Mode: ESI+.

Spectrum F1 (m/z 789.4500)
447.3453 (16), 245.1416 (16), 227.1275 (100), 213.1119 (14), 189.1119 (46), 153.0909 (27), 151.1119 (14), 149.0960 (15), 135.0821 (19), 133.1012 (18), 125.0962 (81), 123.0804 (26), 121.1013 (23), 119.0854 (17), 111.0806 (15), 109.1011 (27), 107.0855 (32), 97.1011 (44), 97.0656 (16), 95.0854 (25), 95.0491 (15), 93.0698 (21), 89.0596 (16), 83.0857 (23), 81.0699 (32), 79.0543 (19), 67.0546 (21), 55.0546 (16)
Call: Small ions: 133.1012 C10H13+, 119.0854 C9H11+, 109.1011 C8H13+, 107.0855 C8H11+, 97.1011 C7H13+, 97.0656 C6H9O+, 95.0854 C7H11+, 93.0698 C7H9+, 89.0596 C4H9O2+, 83.0857 C6H11+, 81.0699 C6H9+, 79.0543 C6H7+, 67.0546 C5H7+, 55.0546 C4H7+. Commonly read as 89.0596 (polyethylene glycol unit), though other structures fit. Elutes at 5.0 min.

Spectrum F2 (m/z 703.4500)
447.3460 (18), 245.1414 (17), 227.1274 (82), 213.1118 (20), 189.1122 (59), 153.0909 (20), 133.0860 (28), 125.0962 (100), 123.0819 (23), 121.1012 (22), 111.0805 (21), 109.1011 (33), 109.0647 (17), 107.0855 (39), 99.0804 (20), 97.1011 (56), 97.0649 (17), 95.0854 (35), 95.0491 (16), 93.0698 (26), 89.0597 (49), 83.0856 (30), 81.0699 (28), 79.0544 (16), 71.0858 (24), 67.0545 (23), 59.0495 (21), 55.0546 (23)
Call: Small ions: 109.1011 C8H13+, 107.0855 C8H11+, 97.1011 C7H13+, 95.0854 C7H11+, 93.0698 C7H9+, 89.0597 C4H9O2+, 83.0856 C6H11+, 81.0699 C6H9+, 79.0544 C6H7+, 71.0858 C5H11+, 67.0545 C5H7+, 59.0495 C3H7O+, 55.0546 C4H7+. Commonly read as 89.0597 (polyethylene glycol unit), though other structures fit. Elutes at 5.2 min.

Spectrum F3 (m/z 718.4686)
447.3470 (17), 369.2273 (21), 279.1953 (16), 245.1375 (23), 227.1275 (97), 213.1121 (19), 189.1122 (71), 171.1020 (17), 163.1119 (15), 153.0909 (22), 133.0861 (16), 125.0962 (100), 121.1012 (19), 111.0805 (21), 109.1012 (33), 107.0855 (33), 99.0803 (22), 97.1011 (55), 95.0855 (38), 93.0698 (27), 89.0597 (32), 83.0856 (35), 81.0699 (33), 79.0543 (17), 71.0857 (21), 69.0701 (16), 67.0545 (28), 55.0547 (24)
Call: Small ions: 109.1012 C8H13+, 107.0855 C8H11+, 97.1011 C7H13+, 95.0855 C7H11+, 93.0698 C7H9+, 89.0597 C4H9O2+, 83.0856 C6H11+, 81.0699 C6H9+, 79.0543 C6H7+, 71.0857 C5H11+, 69.0701 C5H9+, 67.0545 C5H7+, 55.0547 C4H7+. Commonly read as 89.0597 (polyethylene glycol unit), though other structures fit. Elutes at 5.2 min.

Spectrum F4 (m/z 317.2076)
317.2082 (100, precursor), 301.1819 (2), 161.1335 (2, C12H17+), 147.1185 (6), 137.0974 (2, C9H13O+), 135.1180 (2, C10H15+), 133.1025 (2, C10H13+), 123.1180 (4, C9H15+), 123.0811 (3), 121.1025 (6), 119.0869 (4, C9H11+), 111.1173 (3, C8H15+), 109.1011 (9, C8H13+), 107.0865 (6, C8H11+), 105.0704 (3, C8H9+), 99.0809 (3, C6H11O+), 99.0450 (2, C5H7O2+), 97.1011 (8, C7H13+), 97.0653 (2, C6H9O+), 95.0855 (10, C7H11+), 93.0707 (5, C7H9+), 83.0854 (8, C6H11+), 81.0706 (9, C6H9+), 71.0863 (5, C5H11+), 69.0701 (7, C5H9+), 67.0550 (5, C5H7+), 57.0706 (5, C4H9+), 55.0550 (4, C4H7+)
Call: Tentative composition C18H30NaO3+. This ion alone may not settle the call. Estimated probability 0.84. Elutes at 5.3 min.

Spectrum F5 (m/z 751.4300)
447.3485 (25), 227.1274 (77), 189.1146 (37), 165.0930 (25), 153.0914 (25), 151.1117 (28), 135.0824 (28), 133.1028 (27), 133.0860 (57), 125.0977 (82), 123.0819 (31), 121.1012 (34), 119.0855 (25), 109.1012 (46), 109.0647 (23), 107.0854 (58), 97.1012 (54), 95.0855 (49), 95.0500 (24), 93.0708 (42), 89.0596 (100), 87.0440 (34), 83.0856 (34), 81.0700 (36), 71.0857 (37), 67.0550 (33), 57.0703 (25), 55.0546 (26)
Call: Small ions: 119.0855 C9H11+, 109.1012 C8H13+, 107.0854 C8H11+, 97.1012 C7H13+, 95.0855 C7H11+, 95.0500 C6H7O+, 93.0708 C7H9+, 89.0596 C4H9O2+, 87.0440 C4H7O2+, 83.0856 C6H11+, 81.0700 C6H9+, 71.0857 C5H11+, 67.0550 C5H7+, 57.0703 C4H9+, 55.0546 C4H7+. Commonly read as 89.0596 (polyethylene glycol unit), though other structures fit. Elutes at 5.3 min.

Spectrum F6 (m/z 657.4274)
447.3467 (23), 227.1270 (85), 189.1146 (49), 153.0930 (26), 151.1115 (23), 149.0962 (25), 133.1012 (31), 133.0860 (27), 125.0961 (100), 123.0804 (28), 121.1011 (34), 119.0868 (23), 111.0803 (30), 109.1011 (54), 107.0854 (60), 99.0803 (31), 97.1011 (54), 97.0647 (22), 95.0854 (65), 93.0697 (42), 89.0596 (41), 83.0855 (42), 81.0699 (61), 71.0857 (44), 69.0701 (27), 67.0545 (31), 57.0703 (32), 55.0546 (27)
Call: Small ions: 133.1012 C10H13+, 109.1011 C8H13+, 107.0854 C8H11+, 97.1011 C7H13+, 95.0854 C7H11+, 93.0697 C7H9+, 89.0596 C4H9O2+, 83.0855 C6H11+, 81.0699 C6H9+, 71.0857 C5H11+, 69.0701 C5H9+, 67.0545 C5H7+, 57.0703 C4H9+, 55.0546 C4H7+. Commonly read as 89.0596 (polyethylene glycol unit), though other structures fit. Elutes at 5.3 min.

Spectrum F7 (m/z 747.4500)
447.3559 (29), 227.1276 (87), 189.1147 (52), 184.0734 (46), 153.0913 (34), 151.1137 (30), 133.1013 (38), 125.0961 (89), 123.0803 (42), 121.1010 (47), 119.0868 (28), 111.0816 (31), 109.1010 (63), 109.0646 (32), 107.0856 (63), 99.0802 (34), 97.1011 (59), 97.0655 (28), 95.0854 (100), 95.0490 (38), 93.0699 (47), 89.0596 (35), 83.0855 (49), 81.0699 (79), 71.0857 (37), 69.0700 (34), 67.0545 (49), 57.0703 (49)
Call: Tentative formulas, best first: C38H67O14+ 0.18. Small ions: 133.1013 C10H13+, 111.0816 C7H11O+, 109.1010 C8H13+, 107.0856 C8H11+, 97.1011 C7H13+, 95.0854 C7H11+, 93.0699 C7H9+, 89.0596 C4H9O2+, 83.0855 C6H11+, 81.0699 C6H9+, 71.0857 C5H11+, 69.0700 C5H9+, 67.0545 C5H7+, 57.0703 C4H9+. Commonly read as 89.0596 (polyethylene glycol unit), though other structures fit. Elutes at 5.5 min.

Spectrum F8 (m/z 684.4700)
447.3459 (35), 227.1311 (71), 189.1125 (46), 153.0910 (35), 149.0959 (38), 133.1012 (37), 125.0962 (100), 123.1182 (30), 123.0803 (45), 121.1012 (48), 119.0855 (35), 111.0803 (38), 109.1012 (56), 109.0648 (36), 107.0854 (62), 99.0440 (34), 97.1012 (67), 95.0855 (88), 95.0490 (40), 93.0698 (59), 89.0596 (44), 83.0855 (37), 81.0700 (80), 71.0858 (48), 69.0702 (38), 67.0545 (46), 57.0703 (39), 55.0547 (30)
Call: Tentative formulas, best first: C37H66NO10+ 0.08. Small ions: 133.1012 C10H13+, 119.0855 C9H11+, 109.1012 C8H13+, 107.0854 C8H11+, 97.1012 C7H13+, 95.0855 C7H11+, 93.0698 C7H9+, 89.0596 C4H9O2+, 83.0855 C6H11+, 81.0700 C6H9+, 71.0858 C5H11+, 69.0702 C5H9+, 67.0545 C5H7+, 57.0703 C4H9+, 55.0547 C4H7+. Commonly read as 89.0596 (polyethylene glycol unit), though other structures fit. Elutes at 5.5 min.

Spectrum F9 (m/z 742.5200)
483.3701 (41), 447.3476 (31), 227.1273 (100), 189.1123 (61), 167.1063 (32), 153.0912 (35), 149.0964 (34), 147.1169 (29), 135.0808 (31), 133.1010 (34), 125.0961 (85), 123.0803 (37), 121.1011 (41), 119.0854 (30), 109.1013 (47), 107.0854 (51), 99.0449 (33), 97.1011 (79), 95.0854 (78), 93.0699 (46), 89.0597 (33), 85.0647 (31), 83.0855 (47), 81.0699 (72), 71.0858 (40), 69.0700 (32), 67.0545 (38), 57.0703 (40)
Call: Small ions: 147.1169 C11H15+, 133.1010 C10H13+, 119.0854 C9H11+, 109.1013 C8H13+, 107.0854 C8H11+, 99.0449 C5H7O2+, 97.1011 C7H13+, 95.0854 C7H11+, 93.0699 C7H9+, 89.0597 C4H9O2+, 83.0855 C6H11+, 81.0699 C6H9+, 71.0858 C5H11+, 69.0700 C5H9+, 67.0545 C5H7+, 57.0703 C4H9+. Commonly read as 89.0597 (polyethylene glycol unit), though other structures fit. Elutes at 5.6 min.

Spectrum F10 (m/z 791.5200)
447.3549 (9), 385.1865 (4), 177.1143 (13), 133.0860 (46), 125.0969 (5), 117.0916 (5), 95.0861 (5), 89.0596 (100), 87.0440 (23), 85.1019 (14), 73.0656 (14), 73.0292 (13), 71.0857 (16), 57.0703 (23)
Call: Small ions: 89.0596 C4H9O2+, 87.0440 C4H7O2+, 85.1019 C6H13+, 73.0656 C4H9O+, 73.0292 C3H5O2+, 71.0857 C5H11+, 57.0703 C4H9+. Commonly read as 89.0596 (polyethylene glycol unit), though other structures fit. Elutes at 5.9 min.

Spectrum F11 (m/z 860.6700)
447.3542 (8), 177.1145 (13), 133.0859 (59, C6H13O3+), 117.0922 (11, C6H13O2+), 97.1022 (9, C7H13+), 89.0596 (100, C4H9O2+), 87.0441 (13, C4H7O2+), 85.1012 (21, C6H13+), 83.0861 (7, C6H11+), 73.0656 (13, C4H9O+), 71.0857 (29, C5H11+), 57.0702 (23, C4H9+)
Call: [M+NH4]+ of C44H90O14; a weak lead is CCCCCCCCCCCCCCCCCCOCCOCCOCCOCCOCCOCCOCCOCCOCCOCCOCCOCCOCCO or something close to it. Estimated probability 0.58. Elutes at 6.0 min.
Candidates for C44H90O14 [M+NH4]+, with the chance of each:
  CCCCCCCCCCCCCCCCCCOCCOCCOCCOCCOCCOCCOCCOCCOCCOCCOCCOCCOCCO (0.58)
  not listed (0.42)

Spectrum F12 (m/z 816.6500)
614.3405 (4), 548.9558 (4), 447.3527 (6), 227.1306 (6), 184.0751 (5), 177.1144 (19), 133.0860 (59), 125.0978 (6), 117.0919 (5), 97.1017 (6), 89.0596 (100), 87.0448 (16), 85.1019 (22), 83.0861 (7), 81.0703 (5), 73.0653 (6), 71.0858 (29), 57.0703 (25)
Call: Small ions: 117.0919 C6H13O2+, 97.1017 C7H13+, 89.0596 C4H9O2+, 87.0448 C4H7O2+, 85.1019 C6H13+, 83.0861 C6H11+, 81.0703 C6H9+, 71.0858 C5H11+, 57.0703 C4H9+. Commonly read as 89.0596 (polyethylene glycol unit), though other structures fit. Elutes at 6.0 min.

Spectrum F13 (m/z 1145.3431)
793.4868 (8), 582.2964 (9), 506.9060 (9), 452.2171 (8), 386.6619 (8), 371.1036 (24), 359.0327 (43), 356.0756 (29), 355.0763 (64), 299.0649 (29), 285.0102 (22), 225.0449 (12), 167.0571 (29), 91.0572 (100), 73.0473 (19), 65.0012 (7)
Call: Likely siloxane background ion. Estimated probability 0.95. Elutes at 7.4 min.

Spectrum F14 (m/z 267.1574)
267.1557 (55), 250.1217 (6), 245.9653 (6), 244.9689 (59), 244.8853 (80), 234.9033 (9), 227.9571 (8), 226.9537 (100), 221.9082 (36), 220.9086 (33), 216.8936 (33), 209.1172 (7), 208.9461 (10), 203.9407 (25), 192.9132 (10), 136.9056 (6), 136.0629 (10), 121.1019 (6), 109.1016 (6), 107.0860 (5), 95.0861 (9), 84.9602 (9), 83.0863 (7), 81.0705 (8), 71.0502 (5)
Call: Small ions: 109.1016 C8H13+, 107.0860 C8H11+, 95.0861 C7H11+, 83.0863 C6H11+, 81.0705 C6H9+, 71.0502 C4H7O+. Elutes at 8.0 min.

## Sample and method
Species: Homo sapiens
MS platform: Q Exactive
Preparation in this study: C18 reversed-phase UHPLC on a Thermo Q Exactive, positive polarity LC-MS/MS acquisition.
Method: C18 RP-UHPLC, positive mode, Q Exactive
Material: feces
Title: ONR HumanStudy
Keywords: Sleep
